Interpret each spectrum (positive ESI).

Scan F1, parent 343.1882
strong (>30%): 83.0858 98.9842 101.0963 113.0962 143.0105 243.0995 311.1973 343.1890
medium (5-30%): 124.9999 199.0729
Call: Tentatively bis(2-butoxyethyl) 2-hydroxyethyl phosphate, CCCCOCCOP(=O)(OCCO)OCCOCCCC or a related isomer (C14H31O7P, [M+H]+). Estimated probability 0.51. Elutes at 501 s.
Peaks: 83.0858 = C6H11+ | 98.9842 = H4O4P+ | 101.0963 = C6H13O+ | 113.0962 = C7H13O+ | 124.9999 = C2H6O4P+ | 143.0105 = C2H8O5P+ | 199.0729 = C6H16O5P+ | 243.0995 = C8H20O6P+ | 343.1890 = precursor
Structure candidates for C14H31O7P [M+H]+, most likely first: bis(2-butoxyethyl) 2-hydroxyethyl phosphate, CCCCOCCOP(=O)(OCCO)OCCOCCCC: 0.27 | something else: 0.73

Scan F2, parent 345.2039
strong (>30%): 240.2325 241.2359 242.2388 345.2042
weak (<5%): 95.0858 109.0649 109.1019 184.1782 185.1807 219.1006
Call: Composition C19H30NaO4+; not identified further. Another ion of the same compound would help confirm this. Some main peaks are unassigned, so the spectrum may be mixed. Elutes at 516 s.

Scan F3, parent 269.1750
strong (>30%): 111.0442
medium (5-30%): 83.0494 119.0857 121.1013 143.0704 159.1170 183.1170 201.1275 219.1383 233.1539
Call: Ion C15H25O4+, likely [M+H]+ of C15H24O4; structure open. Estimated probability 0.75. Elutes at 527 s.
Peaks: 83.0494 = C5H7O+ | 111.0442 = C6H7O2+ | 119.0857 = C9H11+ | 121.1013 = C9H13+ | 143.0704 = C7H11O3+ | 159.1170 = C12H15+ | 183.1170 = C14H15+ | 201.1275 = C14H17O+ | 219.1383 = C14H19O2+ | 233.1539 = C15H21O2+

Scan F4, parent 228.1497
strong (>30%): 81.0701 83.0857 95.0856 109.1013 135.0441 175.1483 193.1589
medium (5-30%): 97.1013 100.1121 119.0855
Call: Ion formula probably C14H18N3+. Estimated probability 0.76. Elutes at 505 s.
Peaks: 81.0701 = C6H9+ | 83.0857 = C6H11+ | 95.0856 = C7H11+ | 97.1013 = C7H13+ | 100.1121 = C6H14N+ | 109.1013 = C8H13+ | 119.0855 = C9H11+

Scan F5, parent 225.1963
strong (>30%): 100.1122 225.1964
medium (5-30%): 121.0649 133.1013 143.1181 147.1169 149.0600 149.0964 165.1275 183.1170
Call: Tentatively Dicyclohexylurea, O=C(NC1CCCCC1)NC1CCCCC1 or a related isomer (C13H24N2O, [M+H]+). Estimated probability 0.66. Elutes at 519 s.
Peaks: 100.1122 = C6H14N+ | 121.0649 = C8H9O+ | 133.1013 = C10H13+ | 143.1181 = C7H15N2O+ | 147.1169 = C11H15+ | 165.1275 = C11H17O+ | 225.1964 = precursor
Structure candidates for C13H24N2O [M+H]+, most likely first: Dicyclohexylurea, O=C(NC1CCCCC1)NC1CCCCC1: 0.18 | something else: 0.82

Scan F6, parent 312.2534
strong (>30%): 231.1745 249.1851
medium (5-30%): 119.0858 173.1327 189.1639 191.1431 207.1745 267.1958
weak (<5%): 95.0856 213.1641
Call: Ion C18H34NO3+, likely [M+NH4]+ of C18H30O3; structure open. Estimated probability 0.87. Elutes at 498 s.
Peaks: 95.0856 = C7H11+ | 119.0858 = C9H11+ | 207.1745 = C14H23O+ | 213.1641 = C16H21+ | 231.1745 = C16H23O+ | 249.1851 = C16H25O2+ | 267.1958 = C16H27O3+

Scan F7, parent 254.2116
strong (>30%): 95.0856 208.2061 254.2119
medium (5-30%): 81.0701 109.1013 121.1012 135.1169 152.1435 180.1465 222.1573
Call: Ion formula probably C15H28NO2+. Estimated probability 0.67. Elutes at 535 s.
Peaks: 81.0701 = C6H9+ | 95.0856 = C7H11+ | 109.1013 = C8H13+ | 121.1012 = C9H13+ | 135.1169 = C10H15+ | 152.1435 = C10H18N+ | 208.2061 = C14H26N+ | 254.2119 = precursor

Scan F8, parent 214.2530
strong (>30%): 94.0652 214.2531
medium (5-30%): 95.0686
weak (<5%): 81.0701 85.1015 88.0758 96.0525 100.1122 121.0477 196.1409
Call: Composition C14H32N+; not identified further. Elutes at 507 s.

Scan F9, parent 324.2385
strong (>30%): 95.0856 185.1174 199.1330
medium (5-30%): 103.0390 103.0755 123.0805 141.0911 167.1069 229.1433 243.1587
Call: Ion C15H34NO6+, likely [M+NH4]+ of C15H30O6; structure open. Elutes at 508 s.

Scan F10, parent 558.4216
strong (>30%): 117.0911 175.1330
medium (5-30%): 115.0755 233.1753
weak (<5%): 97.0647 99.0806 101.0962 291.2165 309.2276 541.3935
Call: [M+NH4]+ of C27H56O10; best candidate, uncertain: PPG (9), CC(O)COC(C)COC(C)COC(C)COC(C)COC(C)COC(C)COC(C)COC(C)CO. Estimated probability 0.67. Elutes at 511 s.
Peaks: 101.0962 = C6H13O+ | 115.0755 = C6H11O2+ | 117.0911 = C6H13O2+ | 175.1330 = C9H19O3+ | 233.1753 = C12H25O4+ | 291.2165 = C15H31O5+
Structure candidates for C27H56O10 [M+NH4]+, most likely first: PPG (9), CC(O)COC(C)COC(C)COC(C)COC(C)COC(C)COC(C)COC(C)COC(C)CO: 0.67 | something else: 0.33

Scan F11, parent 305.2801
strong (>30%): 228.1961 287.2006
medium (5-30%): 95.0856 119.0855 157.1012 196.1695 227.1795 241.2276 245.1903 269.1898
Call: Small ions: 95.0856 C7H11+. Elutes at 521 s.

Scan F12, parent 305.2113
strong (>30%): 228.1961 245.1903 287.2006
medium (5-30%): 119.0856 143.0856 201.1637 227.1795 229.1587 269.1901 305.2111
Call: Ion C19H29O3+, likely [M+H]+ of C19H28O3; structure open. Estimated probability 0.77. Elutes at 521 s.
Peaks: 119.0856 = C9H11+ | 143.0856 = C11H11+ | 201.1637 = C15H21+ | 227.1795 = C17H23+ | 229.1587 = C16H21O+ | 245.1903 = C17H25O+ | 269.1901 = C19H25O+ | 287.2006 = C19H27O2+ | 305.2111 = precursor

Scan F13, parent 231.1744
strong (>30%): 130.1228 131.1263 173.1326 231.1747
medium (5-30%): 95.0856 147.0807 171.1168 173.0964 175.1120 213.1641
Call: Composition C16H23O+; not identified further. Estimated probability 0.98. Elutes at 497 s.
Peaks: 95.0856 = C7H11+ | 147.0807 = C10H11O+ | 171.1168 = C13H15+ | 173.0964 = C12H13O+ | 173.1326 = C13H17+ | 175.1120 = C12H15O+ | 213.1641 = C16H21+ | 231.1747 = precursor

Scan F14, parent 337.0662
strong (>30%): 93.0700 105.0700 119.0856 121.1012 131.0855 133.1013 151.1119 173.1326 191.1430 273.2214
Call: Candidate ion formulas, none certain: C14H18BrN4O+ 0.10. Small ions: 133.1013 C10H13+, 131.0855 C10H11+, 121.1012 C9H13+, 119.0856 C9H11+, 105.0700 C8H9+, 93.0700 C7H9+. Elutes at 536 s.

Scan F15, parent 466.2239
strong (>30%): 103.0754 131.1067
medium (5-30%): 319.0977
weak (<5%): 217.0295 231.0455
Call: Candidate ion formulas, none certain: C22H37NNaO6S+ 0.12. Small ions: 131.1067 C7H15O2+, 103.0754 C5H11O2+. Elutes at 530 s.

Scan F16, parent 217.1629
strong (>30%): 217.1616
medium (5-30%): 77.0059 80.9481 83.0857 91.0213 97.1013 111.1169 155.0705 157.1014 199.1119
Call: Ion formula probably C12H25OS+. This spectrum alone may not be enough to confirm it. Elutes at 538 s.

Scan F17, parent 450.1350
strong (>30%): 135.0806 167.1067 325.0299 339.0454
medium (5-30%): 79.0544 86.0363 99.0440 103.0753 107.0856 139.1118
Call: Small ions: 167.1067 C10H15O2+, 139.1118 C9H15O+, 135.0806 C9H11O+, 107.0856 C8H11+, 103.0753 C5H11O2+, 99.0440 C5H7O2+, 79.0544 C6H7+. Elutes at 522 s.

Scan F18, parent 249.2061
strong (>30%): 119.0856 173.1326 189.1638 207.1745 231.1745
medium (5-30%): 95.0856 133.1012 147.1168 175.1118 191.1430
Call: Ion formula probably C13H29O4+. This scan alone may not settle the call. Some main peaks are unassigned, so the spectrum may be mixed. Elutes at 496 s.

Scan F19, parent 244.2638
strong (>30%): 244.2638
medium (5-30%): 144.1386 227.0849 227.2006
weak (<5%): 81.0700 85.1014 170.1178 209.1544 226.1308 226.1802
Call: Ion formula probably C15H34NO+. This spectrum alone may not be enough to confirm it. Elutes at 537 s.

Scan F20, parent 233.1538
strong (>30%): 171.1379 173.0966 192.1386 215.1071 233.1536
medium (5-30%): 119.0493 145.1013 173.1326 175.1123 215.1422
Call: Composition C15H21O2+; not identified further. Elutes at 530 s.

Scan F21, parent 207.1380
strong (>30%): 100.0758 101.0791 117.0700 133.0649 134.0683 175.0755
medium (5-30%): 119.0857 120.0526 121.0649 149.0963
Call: Ion C13H19O2+, likely [M+H]+ of C13H18O2; structure open. Elutes at 515 s.

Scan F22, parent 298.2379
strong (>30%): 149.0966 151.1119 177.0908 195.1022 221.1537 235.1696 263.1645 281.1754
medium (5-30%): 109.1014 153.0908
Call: Ion formula probably C17H32NO3+. Estimated probability 0.65. Elutes at 531 s.
Peaks: 109.1014 = C8H13+ | 149.0966 = C10H13O+ | 151.1119 = C10H15O+ | 153.0908 = C9H13O2+ | 221.1537 = C14H21O2+ | 235.1696 = C15H23O2+

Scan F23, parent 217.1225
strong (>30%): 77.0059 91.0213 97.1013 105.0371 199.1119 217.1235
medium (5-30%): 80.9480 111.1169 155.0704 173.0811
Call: Composition C14H17O2+; not identified further. Elutes at 525 s.

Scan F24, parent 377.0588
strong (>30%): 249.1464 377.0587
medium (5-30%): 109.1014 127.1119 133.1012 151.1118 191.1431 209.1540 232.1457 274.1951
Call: Small ions: 151.1118 C10H15O+, 133.1012 C10H13+, 127.1119 C8H15O+, 109.1014 C8H13+. Elutes at 537 s.

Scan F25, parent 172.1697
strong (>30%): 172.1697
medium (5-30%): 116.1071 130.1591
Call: Ion C10H22NO+, likely [M+H]+ of C10H21NO; structure open. Estimated probability 0.99. Elutes at 509 s.
Peaks: 116.1071 = C6H14NO+ | 130.1591 = C8H20N+ | 172.1697 = precursor
Structure candidates for C10H21NO [M+H]+, most likely first: N,N-Dibutylacetamide, CCCCN(CCCC)C(C)=O: 0.39 | something else: 0.61

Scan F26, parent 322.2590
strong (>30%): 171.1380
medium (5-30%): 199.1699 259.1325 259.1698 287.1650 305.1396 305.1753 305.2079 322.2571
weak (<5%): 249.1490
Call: [M+NH4]+ of C16H32O5; best candidate, uncertain: 2-[2-(2-ethoxyethoxy)ethoxy]ethyl octanoate, CCCCCCCC(=O)OCCOCCOCCOCC. Likely class: Fatty Acyls. Estimated probability 0.59. Elutes at 528 s.
Peaks: 171.1380 = C10H19O2+ | 322.2571 = precursor
Structure candidates for C16H32O5 [M+NH4]+, most likely first: 2-[2-(2-ethoxyethoxy)ethoxy]ethyl octanoate, CCCCCCCC(=O)OCCOCCOCCOCC: 0.59 | 2-[2-(2-ethoxyethoxy)ethoxy]ethyl 2-ethylhexanoate, CCCCC(CC)C(=O)OCCOCCOCCOCC: 0.07 | 2-[2-(2-hydroxyethoxy)ethoxy]ethyl decanoate, CCCCCCCCCC(=O)OCCOCCOCCO: 0.04 | something else: 0.30

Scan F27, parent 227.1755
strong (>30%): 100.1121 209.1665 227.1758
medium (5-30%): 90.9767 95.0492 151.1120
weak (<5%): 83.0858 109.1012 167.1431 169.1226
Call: Ion C12H23N2O2+, likely [M+H]+ of C12H22N2O2; structure open. Estimated probability 0.86. Elutes at 513 s.
Peaks: 95.0492 = C6H7O+ | 100.1121 = C6H14N+ | 151.1120 = C10H15O+ | 227.1758 = precursor

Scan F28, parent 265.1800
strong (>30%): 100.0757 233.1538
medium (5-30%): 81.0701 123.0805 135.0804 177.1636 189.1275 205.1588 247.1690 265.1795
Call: Composition C16H25O3+; not identified further. Some main peaks are unassigned, so the spectrum may be mixed. Elutes at 534 s.

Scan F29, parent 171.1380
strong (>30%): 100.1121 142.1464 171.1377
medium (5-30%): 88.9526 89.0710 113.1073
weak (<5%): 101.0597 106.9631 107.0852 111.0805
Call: Ion C10H19O2+, likely [M+H]+ of C10H18O2; structure open. Some main peaks are unassigned, so the spectrum may be mixed. Elutes at 535 s.

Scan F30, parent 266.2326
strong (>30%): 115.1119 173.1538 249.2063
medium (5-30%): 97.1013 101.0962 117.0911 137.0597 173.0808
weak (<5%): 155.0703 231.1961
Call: Likely Tri(propylene glycol) butyl ether, CCCCOCC(C)OCC(C)OCC(C)O (C13H28O4, [M+NH4]+). Likely class: Organooxygen compounds. Estimated probability 0.71. Elutes at 494 s.
Peaks: 97.1013 = C7H13+ | 101.0962 = C6H13O+ | 115.1119 = C7H15O+ from *C(C)COCCCC | 117.0911 = C6H13O2+ from *CC(C)OCC(C)O | 173.1538 = C10H21O2+ from *C(C)COC(C)COCCCC | 249.2063 = C13H29O4+
Structure candidates for C13H28O4 [M+NH4]+, most likely first: Tri(propylene glycol) butyl ether, CCCCOCC(C)OCC(C)OCC(C)O: 0.71 | 3-[3-(3-butoxypropoxy)propoxy]propan-1-ol, CCCCOCCCOCCCOCCCO: 0.08 | something else: 0.21

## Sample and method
Source given for the study: environmental samples
MS platform: Q Exactive
Material: reef water dissolved organic matter
Setting: coral reef
Project: Moorea2021 Diel PearlJam Recharge
Accession: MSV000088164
